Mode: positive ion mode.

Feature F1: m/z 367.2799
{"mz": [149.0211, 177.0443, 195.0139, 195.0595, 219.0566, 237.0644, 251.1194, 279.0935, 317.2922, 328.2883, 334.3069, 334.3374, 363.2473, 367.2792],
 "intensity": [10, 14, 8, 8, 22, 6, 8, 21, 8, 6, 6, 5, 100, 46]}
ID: Ion formula C20H40NaO4+; adduct and structure open. This ion alone may not settle the call. Much of the strong signal is not assigned to this ion. RT = 3.5 min

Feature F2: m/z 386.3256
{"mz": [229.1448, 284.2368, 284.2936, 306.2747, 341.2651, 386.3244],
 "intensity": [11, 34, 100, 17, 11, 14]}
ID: Tentative formulas, best first: C22H44NO4+ (score 0.56, explains 48%). If right, neutral C22H43NO4, [M+H]+. Under C22H44NO4+: peaks explained: 284.2936 C18H38NO+, 284.2368 C20H30N+. RT = 3.5 min

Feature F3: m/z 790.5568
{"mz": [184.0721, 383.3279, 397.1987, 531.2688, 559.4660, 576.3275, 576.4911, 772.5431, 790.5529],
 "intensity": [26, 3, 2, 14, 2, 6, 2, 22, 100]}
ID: C42H81NO10P+; most likely C42H80NO10P as [M+H]+. No structure assigned. Likely class: Glycerophospholipids. RT = 3.6 min.
Assigned peaks: m/z 184.0721 C5H15NO4P+ | m/z 383.3279 C27H43O+ | m/z 576.3275 C28H51NO9P+ | m/z 772.5431 C42H79NO9P+ loss of H2O | m/z 790.5529 C42H81NO10P+ (precursor)

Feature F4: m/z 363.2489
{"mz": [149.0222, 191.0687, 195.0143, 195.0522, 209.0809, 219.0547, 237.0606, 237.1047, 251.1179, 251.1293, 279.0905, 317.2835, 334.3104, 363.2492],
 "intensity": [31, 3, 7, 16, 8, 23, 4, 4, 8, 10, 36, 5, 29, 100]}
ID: Ion formula C20H36NaO4+; adduct and structure open. This ion alone may not settle the call. RT = 3.5 min

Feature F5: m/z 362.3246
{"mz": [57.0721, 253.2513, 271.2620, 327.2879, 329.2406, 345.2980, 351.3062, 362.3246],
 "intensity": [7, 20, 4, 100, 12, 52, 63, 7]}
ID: Likely the lipid MG 17:0 (C20H40O4, [M+NH4]+). RT = 3.2 min.
Assigned peaks: m/z 253.2513 C17H33O+ loss of C3H11NO3 | m/z 271.2620 C17H35O2+ loss of C3H9NO2 | m/z 327.2879 C20H39O3+ loss of H2O + NH3 | m/z 345.2980 C20H41O4+ loss of NH3 | m/z 362.3246 C20H44NO4+ (precursor)

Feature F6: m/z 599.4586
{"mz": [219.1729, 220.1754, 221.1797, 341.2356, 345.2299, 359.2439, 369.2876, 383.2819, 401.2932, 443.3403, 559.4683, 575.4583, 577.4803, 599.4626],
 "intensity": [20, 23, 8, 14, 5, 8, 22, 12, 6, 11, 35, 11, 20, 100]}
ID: Best ion formula, uncertain: C36H64NaO5+. This ion alone may not settle the call. RT = 3.2 min

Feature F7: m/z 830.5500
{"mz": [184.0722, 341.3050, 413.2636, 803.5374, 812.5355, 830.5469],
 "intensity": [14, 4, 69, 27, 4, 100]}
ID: Best ion formula, uncertain: C44H81NO11P+. RT = 3.8 min.
Chance of each structure for C44H80NO11P [M+H]+: CCCCCC=CCC1C(O)CC(=O)C1CC1OC1CCCC(=O)OC(COC(=O)CCCCCCCCCCCCCCC)COP(=O)([O-])OCC[N+](C)(C)C (11%) | p-isopge2-pc, CCCCCCCCCCCCCCCC(=O)OCC(COP(=O)([O-])OCC[N+](C)(C)C)OC(=O)CCCC=CCC1C(=O)CC(O)C1C=CC(O)CCCCC (3%) | other (86%)
Assigned peaks: m/z 184.0722 C5H15NO4P+ | m/z 341.3050 C21H41O3+ | m/z 413.2636 C19H42O7P+ | m/z 803.5374 C43H80O11P+ loss of HCN | m/z 830.5469 C44H81NO11P+ (precursor)

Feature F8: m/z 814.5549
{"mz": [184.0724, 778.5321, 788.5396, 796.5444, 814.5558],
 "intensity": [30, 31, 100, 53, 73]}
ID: Likely the lipid PC 36:4;O2 (C44H80NO10P, [M+H]+). RT = 3.9 min.
Assigned peaks: m/z 184.0724 C5H15NO4P+ | m/z 778.5321 C44H77NO8P+ loss of 2 H2O | m/z 788.5396 C42H79NO10P+ loss of C2H2 | m/z 796.5444 C44H79NO9P+ loss of H2O | m/z 814.5558 C44H81NO10P+ (precursor)

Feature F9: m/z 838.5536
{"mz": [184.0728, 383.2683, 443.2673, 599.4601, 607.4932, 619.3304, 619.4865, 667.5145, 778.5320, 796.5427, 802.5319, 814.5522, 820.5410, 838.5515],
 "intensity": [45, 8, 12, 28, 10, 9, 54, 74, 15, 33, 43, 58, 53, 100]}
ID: Ion formula C46H81NO10P+; adduct and structure open. Likely class: Glycerophospholipids. RT = 3.2 min.
Assigned peaks: m/z 184.0728 C5H15NO4P+ | m/z 383.2683 C22H40O3P+ | m/z 443.2673 C27H40O3P+ | m/z 607.4932 C37H67O6+ | m/z 619.4865 C38H68O4P+ | m/z 778.5320 C44H77NO8P+ loss of C2H4O2 | m/z 796.5427 C44H79NO9P+ loss of C2H2O | m/z 802.5319 C46H77NO8P+ loss of 2 H2O | m/z 838.5515 C46H81NO10P+ (precursor)

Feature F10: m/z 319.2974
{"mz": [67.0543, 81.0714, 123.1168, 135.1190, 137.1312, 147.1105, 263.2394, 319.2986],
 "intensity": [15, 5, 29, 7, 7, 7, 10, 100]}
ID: Best ion formula, uncertain: C22H39O+. RT = 3.9 min.
Chance of each structure for C22H38O [M+H]+: docosa-13,16,19-trienal, CCC=CCC=CCC=CCCCCCCCCCCCC=O (8%) | other (92%)
Assigned peaks: m/z 67.0543 C5H7+ | m/z 123.1168 C9H15+ loss of C13H24O | m/z 137.1312 C10H17+ loss of C12H22O | m/z 319.2986 C22H39O+ (precursor)

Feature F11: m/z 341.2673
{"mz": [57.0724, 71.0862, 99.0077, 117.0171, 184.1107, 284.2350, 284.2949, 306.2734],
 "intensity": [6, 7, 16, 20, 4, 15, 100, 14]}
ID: C20H37O4+; most likely C20H36O4 as [M+H]+. No structure assigned. Much of the strong signal is not assigned to this ion. RT = 3.5 min

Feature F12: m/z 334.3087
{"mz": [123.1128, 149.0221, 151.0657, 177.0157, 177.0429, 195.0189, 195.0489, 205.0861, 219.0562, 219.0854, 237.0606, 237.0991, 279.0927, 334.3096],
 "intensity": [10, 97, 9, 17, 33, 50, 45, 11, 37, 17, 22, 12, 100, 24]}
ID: Best ion formula, uncertain: C22H40NO+. A better scan would help confirm this. Much of the strong signal is not assigned to this ion. RT = 3.5 min

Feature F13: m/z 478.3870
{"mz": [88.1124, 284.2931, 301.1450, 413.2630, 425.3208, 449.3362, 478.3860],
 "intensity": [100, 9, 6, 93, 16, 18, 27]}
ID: Best ion formula, uncertain: C29H52NO4+. A better scan would help confirm this. Much of the strong signal is not assigned to this ion. RT = 3.5 min

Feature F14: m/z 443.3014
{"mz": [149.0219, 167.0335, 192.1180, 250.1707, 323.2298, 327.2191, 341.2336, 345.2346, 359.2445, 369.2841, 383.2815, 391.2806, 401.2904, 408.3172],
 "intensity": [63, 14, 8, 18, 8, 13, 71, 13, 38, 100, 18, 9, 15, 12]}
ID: Mass differences fit C2H2O to 401.2904, C2H4O2 to 383.2815. RT = 3.2 min

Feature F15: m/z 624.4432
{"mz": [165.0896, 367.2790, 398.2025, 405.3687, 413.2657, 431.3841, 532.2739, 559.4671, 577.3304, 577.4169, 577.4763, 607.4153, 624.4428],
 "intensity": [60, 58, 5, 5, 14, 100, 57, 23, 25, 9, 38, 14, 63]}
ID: Ion formula C35H62NO8+; adduct and structure open. A better scan would help confirm this. RT = 3.1 min

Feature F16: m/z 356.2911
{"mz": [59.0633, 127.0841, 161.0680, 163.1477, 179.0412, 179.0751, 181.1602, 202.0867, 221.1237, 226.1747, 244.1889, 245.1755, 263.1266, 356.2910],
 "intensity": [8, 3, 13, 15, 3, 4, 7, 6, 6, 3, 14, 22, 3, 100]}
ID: Best ion formula, uncertain: C22H39NNaO+. This ion alone may not settle the call. RT = 3.4 min

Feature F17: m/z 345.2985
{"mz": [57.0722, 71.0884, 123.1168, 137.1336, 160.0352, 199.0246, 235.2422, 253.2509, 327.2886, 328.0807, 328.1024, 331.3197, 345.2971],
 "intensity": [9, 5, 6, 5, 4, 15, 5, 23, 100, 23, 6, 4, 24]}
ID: C20H41O4+; most likely C20H40O4 as [M+H]+. No structure assigned. Likely class: Glycerolipids. A better scan would help confirm this. RT = 3.3 min.
Assigned peaks: m/z 123.1168 C9H15+ | m/z 235.2422 C17H31+ loss of C3H10O4 | m/z 253.2509 C17H33O+ loss of C3H8O3 | m/z 327.2886 C20H39O3+ loss of H2O | m/z 345.2971 C20H41O4+ (precursor)

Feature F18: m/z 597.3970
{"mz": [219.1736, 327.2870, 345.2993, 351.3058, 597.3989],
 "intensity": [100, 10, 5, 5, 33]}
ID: [M+NH4]+ of C34H49N3O5; best candidate, uncertain: Cn1c(=O)n(Cc2cc(C(C)(C)C)c(O)c(C(C)(C)C)c2)c(=O)n(Cc2cc(C(C)(C)C)c(O)c(C(C)(C)C)c2)c1=O. A better scan would help confirm this. RT = 3.2 min.
Chance of each structure for C34H49N3O5 [M+NH4]+: Cn1c(=O)n(Cc2cc(C(C)(C)C)c(O)c(C(C)(C)C)c2)c(=O)n(Cc2cc(C(C)(C)C)c(O)c(C(C)(C)C)c2)c1=O (59%) | other (41%)
Assigned peaks: m/z 219.1736 C15H23O+ | m/z 597.3989 C34H53N4O5+ (precursor)

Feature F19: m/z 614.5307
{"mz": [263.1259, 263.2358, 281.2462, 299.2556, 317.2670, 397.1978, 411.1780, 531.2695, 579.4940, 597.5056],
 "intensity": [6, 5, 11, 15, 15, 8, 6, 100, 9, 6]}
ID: Best ion formula, uncertain: C36H72NO6+. Much of the strong signal is not assigned to this ion. RT = 3.1 min

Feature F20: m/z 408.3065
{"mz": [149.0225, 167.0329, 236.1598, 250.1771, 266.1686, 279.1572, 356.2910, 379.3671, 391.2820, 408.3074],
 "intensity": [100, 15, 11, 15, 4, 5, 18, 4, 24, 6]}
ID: C24H42NO4+; most likely C24H38O4 as [M+NH4]+. No structure assigned. Likely class: Benzene and substituted derivatives. RT = 3.4 min.
Chance of each structure for C24H38O4 [M+NH4]+: Bis(2-ethylhexyl) terephthalate, CCCCC(CC)COC(=O)c1ccc(C(=O)OCC(CC)CCCC)cc1 (30%) | bis(2-ethylhexyl) benzene-1,3-dicarboxylate, CCCCC(CC)COC(=O)c1cccc(C(=O)OCC(CC)CCCC)c1 (9%) | dioctyl benzene-1,4-dicarboxylate, CCCCCCCCOC(=O)c1ccc(C(=O)OCCCCCCCC)cc1 (6%) | bis(6-methylheptyl) benzene-1,3-dicarboxylate, CC(C)CCCCCOC(=O)c1cccc(C(=O)OCCCCCC(C)C)c1 (4%) | dioctyl benzene-1,3-dicarboxylate, CCCCCCCCOC(=O)c1cccc(C(=O)OCCCCCCCC)c1 (4%) | other (47%)
Assigned peaks: m/z 149.0225 C8H5O3+ | m/z 167.0329 C8H7O4+ | m/z 279.1572 C16H23O4+ loss of C8H19N | m/z 391.2820 C24H39O4+ loss of NH3 | m/z 408.3074 C24H42NO4+ (precursor)

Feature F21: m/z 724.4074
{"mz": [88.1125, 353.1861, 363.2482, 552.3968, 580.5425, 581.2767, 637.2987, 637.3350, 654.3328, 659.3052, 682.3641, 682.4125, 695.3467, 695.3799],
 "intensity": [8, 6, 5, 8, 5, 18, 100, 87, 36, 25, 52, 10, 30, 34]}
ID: Mass differences fit C3H6 to 682.3641. By mass alone: 88.1125 C5H14N+. RT = 3.5 min

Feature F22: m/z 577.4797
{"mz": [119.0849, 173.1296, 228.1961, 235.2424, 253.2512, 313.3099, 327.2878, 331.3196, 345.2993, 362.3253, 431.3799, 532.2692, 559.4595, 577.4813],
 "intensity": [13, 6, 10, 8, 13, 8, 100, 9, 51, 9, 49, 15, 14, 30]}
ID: Best ion formula, uncertain: C36H65O5+. RT = 3.4 min.
Assigned peaks: m/z 119.0849 C9H11+ | m/z 235.2424 C17H31+ | m/z 253.2512 C17H33O+ | m/z 313.3099 C20H41O2+ | m/z 327.2878 C20H39O3+ | m/z 331.3196 C20H43O3+ | m/z 345.2993 C20H41O4+ | m/z 577.4813 C36H65O5+ (precursor)

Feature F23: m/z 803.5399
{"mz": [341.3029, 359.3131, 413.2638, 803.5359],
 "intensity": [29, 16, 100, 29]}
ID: Best ion formula, uncertain: C48H76NaO8+. Likely class: Steroids and steroid derivatives. RT = 3.8 min.
Assigned peaks: m/z 341.3029 C21H41O3+ | m/z 359.3131 C21H43O4+ | m/z 413.2638 C24H38NaO4+ | m/z 803.5359 C48H76NaO8+ (precursor)

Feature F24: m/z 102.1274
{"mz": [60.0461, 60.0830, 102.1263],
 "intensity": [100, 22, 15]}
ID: Best ion formula, uncertain: C6H16N+. Much of the strong signal is not assigned to this ion. RT = 3.2 min

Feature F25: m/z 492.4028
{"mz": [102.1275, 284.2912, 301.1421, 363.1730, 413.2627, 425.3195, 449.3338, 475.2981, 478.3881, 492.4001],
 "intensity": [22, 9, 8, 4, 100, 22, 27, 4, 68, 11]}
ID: Best ion formula, uncertain: C30H54NO4+. A better scan would help confirm this. Much of the strong signal is not assigned to this ion. RT = 3.5 min

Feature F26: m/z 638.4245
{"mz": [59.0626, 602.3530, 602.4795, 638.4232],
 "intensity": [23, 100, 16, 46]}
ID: Best ion formula, uncertain: C36H56N5O5+. This ion alone may not settle the call. Much of the strong signal is not assigned to this ion. RT = 3.3 min

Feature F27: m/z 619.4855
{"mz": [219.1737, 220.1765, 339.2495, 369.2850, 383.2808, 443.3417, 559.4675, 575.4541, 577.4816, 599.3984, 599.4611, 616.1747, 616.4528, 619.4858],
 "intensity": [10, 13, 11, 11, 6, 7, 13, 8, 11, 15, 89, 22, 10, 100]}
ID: Best ion formula, uncertain: C36H68NaO6+. This ion alone may not settle the call. RT = 3.2 min

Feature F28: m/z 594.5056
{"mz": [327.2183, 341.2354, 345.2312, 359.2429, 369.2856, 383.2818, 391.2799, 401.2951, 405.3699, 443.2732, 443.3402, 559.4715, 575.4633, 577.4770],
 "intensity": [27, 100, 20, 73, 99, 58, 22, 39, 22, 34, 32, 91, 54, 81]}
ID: Best ion formula, uncertain: C36H68NO5+. RT = 3.2 min

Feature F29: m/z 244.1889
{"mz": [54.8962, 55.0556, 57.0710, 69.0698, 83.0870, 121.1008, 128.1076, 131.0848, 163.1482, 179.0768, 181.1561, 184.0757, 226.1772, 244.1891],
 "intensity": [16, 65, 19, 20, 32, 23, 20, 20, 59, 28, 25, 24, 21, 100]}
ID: By mass alone: 69.0698 C5H9+. RT = 3.4 min

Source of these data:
Species: Homo sapiens
Material: plasma
Study: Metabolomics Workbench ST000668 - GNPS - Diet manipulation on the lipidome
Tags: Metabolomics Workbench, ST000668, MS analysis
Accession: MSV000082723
